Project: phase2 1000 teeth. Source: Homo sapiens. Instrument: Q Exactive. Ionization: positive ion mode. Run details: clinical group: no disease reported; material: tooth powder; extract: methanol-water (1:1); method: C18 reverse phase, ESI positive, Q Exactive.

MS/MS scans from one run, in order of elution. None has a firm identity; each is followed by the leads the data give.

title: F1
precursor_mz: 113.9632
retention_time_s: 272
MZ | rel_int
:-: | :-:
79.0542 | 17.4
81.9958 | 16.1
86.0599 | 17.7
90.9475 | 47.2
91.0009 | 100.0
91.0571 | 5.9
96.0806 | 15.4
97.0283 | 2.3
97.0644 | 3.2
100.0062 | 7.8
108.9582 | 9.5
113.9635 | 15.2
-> No confident formula. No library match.

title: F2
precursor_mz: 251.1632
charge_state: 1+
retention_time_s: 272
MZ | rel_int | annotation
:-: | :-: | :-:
139.0386 | 14.1 | C7H7O3+ (loss of C8H16)
195.1011 | 85.5 | C11H15O3+ (loss of C4H8)
251.1636 | 100.0 | C15H23O3+ precursor
-> [M+H]+ of C15H22O3; best candidate, uncertain: 3,5-Di-Tert-Butyl-4-Hydroxybenzoic Acid, CC(C)(C)c1cc(C(=O)O)cc(C(C)(C)C)c1O. Likely class: Benzene and substituted derivatives. (p = 0.57).
Possible structures for C15H22O3 [M+H]+ (probability): 3,5-Di-Tert-Butyl-4-Hydroxybenzoic Acid, CC(C)(C)c1cc(C(=O)O)cc(C(C)(C)C)c1O 0.57 | not listed 0.43

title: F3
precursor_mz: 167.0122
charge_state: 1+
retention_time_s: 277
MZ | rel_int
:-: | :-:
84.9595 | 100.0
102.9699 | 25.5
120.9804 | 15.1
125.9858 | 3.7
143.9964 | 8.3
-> Likely inorganic or metal-containing ion. (p = 0.80)

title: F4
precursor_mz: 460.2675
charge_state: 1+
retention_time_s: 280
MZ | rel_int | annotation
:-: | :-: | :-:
107.0852 | 6.7 | C8H11+
119.0852 | 100.0 | C9H11+
129.0541 | 2.4 | 
133.0643 | 10.5 | C9H9O+
135.0800 | 25.4 | C9H11O+
147.0647 | 2.3 | 
281.1370 | 3.9 | 
391.1455 | 2.5 | 
415.2103 | 4.2 | C23H28N4NaO2+ (loss of C2H7N)
-> [M+Na]+ of C25H35N5O2; best candidate, uncertain: N=C(N)c1ccc(OCCCC2CCN(CCCOc3ccc(C(=N)N)cc3)CC2)cc1. This scan alone may not settle the call. (p = 0.59).
Possible structures for C25H35N5O2 [M+Na]+ (probability): N=C(N)c1ccc(OCCCC2CCN(CCCOc3ccc(C(=N)N)cc3)CC2)cc1 0.59 | not listed 0.41

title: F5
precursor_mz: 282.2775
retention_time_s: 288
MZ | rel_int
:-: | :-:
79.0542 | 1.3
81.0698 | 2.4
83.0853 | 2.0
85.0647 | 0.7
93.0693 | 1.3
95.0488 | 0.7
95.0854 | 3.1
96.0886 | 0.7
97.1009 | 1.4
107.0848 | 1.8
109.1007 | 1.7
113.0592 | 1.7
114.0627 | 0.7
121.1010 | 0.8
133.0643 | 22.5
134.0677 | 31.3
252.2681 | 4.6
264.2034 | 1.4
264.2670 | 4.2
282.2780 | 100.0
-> Ion formula probably C18H36NO+.

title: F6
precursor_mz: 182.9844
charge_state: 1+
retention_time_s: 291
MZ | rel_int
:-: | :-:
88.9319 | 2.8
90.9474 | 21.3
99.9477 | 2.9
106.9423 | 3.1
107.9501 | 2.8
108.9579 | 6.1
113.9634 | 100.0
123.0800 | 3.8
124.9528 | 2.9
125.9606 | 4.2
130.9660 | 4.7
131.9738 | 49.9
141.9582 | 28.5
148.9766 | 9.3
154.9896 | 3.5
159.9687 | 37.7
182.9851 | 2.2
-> Likely inorganic or metal-containing ion. (p = 0.80)

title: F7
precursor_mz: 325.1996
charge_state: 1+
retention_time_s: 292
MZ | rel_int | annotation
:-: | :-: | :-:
111.0436 | 5.6 | C6H7O2+
115.0385 | 3.1 | 
153.0540 | 9.7 | C8H9O3+ (loss of C10H20O2)
181.0488 | 5.6 | C9H9O4+ (loss of C9H20O)
181.1216 | 3.1 | 
191.1059 | 5.9 | C12H15O2+ (loss of C6H14O3)
209.1164 | 100.0 | C12H17O3+ (loss of C6H12O2)
219.1008 | 2.8 | 
237.1112 | 83.1 | C13H17O4+ (loss of C5H12O)
251.1266 | 2.5 | 
269.1371 | 18.1 | C14H21O5+ (loss of C4H8)
293.1732 | 7.2 | C17H25O4+ (loss of CH4O)
325.2013 | 4.1 | C18H29O5+ precursor
-> Likely formula C18H28O5 ([M+H]+, ion C18H29O5+). (p = 0.84)

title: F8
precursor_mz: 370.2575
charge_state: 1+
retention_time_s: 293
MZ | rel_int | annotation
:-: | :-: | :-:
111.0437 | 2.4 | 
153.0543 | 3.4 | 
181.0493 | 3.5 | 
191.1063 | 2.5 | 
209.1167 | 71.6 | C12H17O3+ (loss of C8H19NO2)
219.1013 | 2.1 | 
237.1115 | 100.0 | 
251.1271 | 2.4 | 
269.1374 | 37.1 | C14H21O5+ (loss of C6H15N)
293.1736 | 23.3 | C17H25O4+ (loss of C3H11NO)
325.1999 | 43.9 | C18H29O5+ (loss of C2H7N)
-> Ion formula probably C20H36NO5+. (p = 0.58)

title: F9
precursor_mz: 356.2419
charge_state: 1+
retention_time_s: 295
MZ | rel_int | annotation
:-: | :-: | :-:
81.0699 | 3.1 | 
88.0757 | 4.1 | 
93.0696 | 2.5 | 
95.0852 | 8.8 | C7H11+
105.0695 | 2.7 | 
109.1010 | 4.2 | C8H13+
121.1011 | 4.4 | C9H13+
123.0805 | 2.5 | 
123.1168 | 4.3 | C9H15+
133.1009 | 2.9 | 
135.1165 | 3.3 | 
143.0704 | 2.2 | 
147.1166 | 2.2 | 
153.0536 | 3.4 | 
161.1327 | 2.3 | 
165.1269 | 2.2 | 
209.1167 | 85.4 | C12H17O3+ (loss of C7H17NO2)
219.1017 | 2.3 | 
237.1117 | 100.0 | 
264.1661 | 2.9 | 
264.2406 | 2.1 | 
269.1375 | 39.3 | C14H21O5+ (loss of C5H13N)
293.1743 | 20.6 | C17H25O4+ (loss of C2H9NO)
303.2314 | 10.1 | 
309.8993 | 3.1 | 
321.2412 | 16.4 | 
325.1626 | 2.3 | 
325.2000 | 57.2 | C18H29O5+ (loss of CH5N)
-> Likely formula C19H30O5 ([M+NH4]+, ion C19H34NO5+). This scan alone may not settle the call. (p = 0.71)

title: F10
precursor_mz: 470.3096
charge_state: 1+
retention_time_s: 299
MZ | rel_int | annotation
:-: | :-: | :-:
83.0490 | 11.8 | C5H7O+
101.0595 | 4.5 | C5H9O2+
107.0488 | 9.7 | C7H7O+
127.0750 | 3.0 | 
149.0594 | 10.0 | C9H9O2+
163.1113 | 14.1 | C11H15O+
175.0960 | 100.0 | C8H15O4+
205.1220 | 2.4 | 
219.1739 | 18.8 | C15H23O+
267.1218 | 33.0 | C14H19O5+
323.1474 | 56.3 | 
323.1844 | 18.3 | C18H27O5+ (loss of C7H17NO2)
341.1587 | 12.3 | C17H25O7+ (loss of C8H19N)
379.2104 | 34.8 | 
397.2216 | 2.2 | 
-> Likely formula C25H40O7 ([M+NH4]+, ion C25H44NO7+). (p = 0.84).
Possible structures for C25H40O7 [M+NH4]+ (probability): CCC(=O)OCC(CO)(CO)COC(=O)CCc1cc(C(C)(C)C)c(O)c(C(C)(C)C)c1 (in silico) 0.20 | not listed 0.80

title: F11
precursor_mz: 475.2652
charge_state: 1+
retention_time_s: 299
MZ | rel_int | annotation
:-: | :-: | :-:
111.0439 | 0.6 | 
119.0852 | 22.5 | C9H11+
120.0885 | 11.0 | 
129.0545 | 0.6 | 
135.0800 | 1.1 | C9H11O+
283.0949 | 0.6 | 
387.1511 | 1.2 | 
388.1523 | 2.3 | 
405.1598 | 0.6 | 
406.1634 | 1.8 | 
475.2653 | 100.0 | C25H40NaO7+ precursor
-> Likely formula C25H40O7 ([M+Na]+, ion C25H40NaO7+). This ion alone may not settle the call. (p = 0.78)

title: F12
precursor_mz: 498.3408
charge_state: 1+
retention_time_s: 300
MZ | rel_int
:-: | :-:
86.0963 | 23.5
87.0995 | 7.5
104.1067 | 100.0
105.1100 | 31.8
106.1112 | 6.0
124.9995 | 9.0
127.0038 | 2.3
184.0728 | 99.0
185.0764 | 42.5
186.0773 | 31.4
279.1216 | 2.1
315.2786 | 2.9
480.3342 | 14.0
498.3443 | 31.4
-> By mass alone: 104.1067 C5H14NO+, 86.0963 C5H12N+. Commonly read as 104.1067 (choline), though other structures fit. No confident formula. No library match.

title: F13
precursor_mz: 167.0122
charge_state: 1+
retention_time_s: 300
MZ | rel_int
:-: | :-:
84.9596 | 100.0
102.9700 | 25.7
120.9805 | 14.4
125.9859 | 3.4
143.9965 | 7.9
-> Likely inorganic or metal-containing ion. (p = 0.80)

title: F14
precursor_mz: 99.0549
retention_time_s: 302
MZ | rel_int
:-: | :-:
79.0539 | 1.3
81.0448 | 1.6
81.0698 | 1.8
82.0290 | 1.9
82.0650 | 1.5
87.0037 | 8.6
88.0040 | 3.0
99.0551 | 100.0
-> Likely formula C4H6N2O ([M+H]+, ion C4H7N2O+).

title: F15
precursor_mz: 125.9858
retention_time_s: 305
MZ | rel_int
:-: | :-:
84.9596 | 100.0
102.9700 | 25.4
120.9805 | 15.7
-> Reads as calcium adduct ion (CaC3H4NO2+). (p = 0.65)

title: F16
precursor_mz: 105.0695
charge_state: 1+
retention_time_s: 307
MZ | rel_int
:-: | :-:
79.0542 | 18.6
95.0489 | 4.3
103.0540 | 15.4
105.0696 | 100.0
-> Ion formula C8H9+; adduct and structure open.

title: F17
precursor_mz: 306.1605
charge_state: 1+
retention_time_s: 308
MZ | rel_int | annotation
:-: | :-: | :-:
79.0541 | 2.2 | C6H7+
81.0698 | 9.6 | C6H9+
93.0696 | 1.6 | C7H9+
95.0853 | 13.0 | C7H11+
107.0853 | 3.7 | C8H11+ (loss of C10H14ClNO)
109.1007 | 7.4 | C8H13+ (loss of C10H12ClNO)
113.0596 | 3.8 | 
119.0853 | 1.0 | C9H11+ (loss of C9H14ClNO)
121.1011 | 4.3 | C9H13+ (loss of C9H12ClNO)
123.1165 | 3.5 | C9H15+ (loss of C9H10ClNO)
133.1008 | 1.4 | C10H13+ (loss of C8H12ClNO)
135.1165 | 3.1 | C10H15+ (loss of C8H10ClNO)
137.1317 | 0.9 | C10H17+ (loss of C8H8ClNO)
145.1010 | 1.3 | C11H13+ (loss of C7H12ClNO)
147.1162 | 0.9 | C11H15+ (loss of C7H10ClNO)
149.1326 | 1.3 | C11H17+ (loss of C7H8ClNO)
151.1476 | 1.1 | C11H19+ (loss of C7H6ClNO)
177.1640 | 2.6 | C13H21+ (loss of C5H4ClNO)
187.1482 | 1.6 | C14H19+ (loss of C4H6ClNO)
193.0283 | 2.3 | C10H8ClNO+•
195.0256 | 3.7 | 
196.0336 | 1.6 | 
208.0329 | 4.7 | 
221.0412 | 5.8 | 
222.0493 | 2.5 | 
271.2406 | 2.7 | 
289.2515 | 10.8 | 
306.1608 | 100.0 | C18H25ClNO+ precursor
-> Ion formula probably C18H25ClNO+. (p = 0.63)

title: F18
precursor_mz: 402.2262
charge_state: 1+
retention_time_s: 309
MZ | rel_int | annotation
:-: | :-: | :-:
88.0214 | 4.6 | 
116.0526 | 9.8 | 
117.0561 | 4.3 | 
133.0644 | 100.0 | C9H9O+
185.1325 | 4.6 | C14H17+
251.1265 | 13.2 | C14H19O4+ (loss of C9H13NO)
262.0070 | 7.5 | 
263.0096 | 10.3 | 
331.0101 | 2.2 | 
332.0130 | 8.0 | 
360.0508 | 6.9 | 
361.0536 | 65.1 | 
-> Likely formula C23H28O5 ([M+NH4]+, ion C23H32NO5+). Likely class: Benzene and substituted derivatives. This scan alone may not settle the call. (p = 0.93).
Possible structures for C23H28O5 [M+NH4]+ (probability): C=C(C)C(=O)OCCOc1ccc(C(C)(C)c2ccc(OCCO)cc2)cc1 (in silico) 0.18 | not listed 0.82

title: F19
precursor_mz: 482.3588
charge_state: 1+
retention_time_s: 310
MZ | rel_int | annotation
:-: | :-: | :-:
86.0962 | 10.2 | C5H12N+
104.1067 | 100.0 | C5H14NO+
124.9994 | 6.0 | C2H6O4P+
184.0728 | 13.4 | C5H15NO4P+
482.3589 | 19.8 | C24H53NO6P+ precursor
-> Probably LPC O-16:0, C24H52NO6P, as [M+H]+. (p = 0.84)
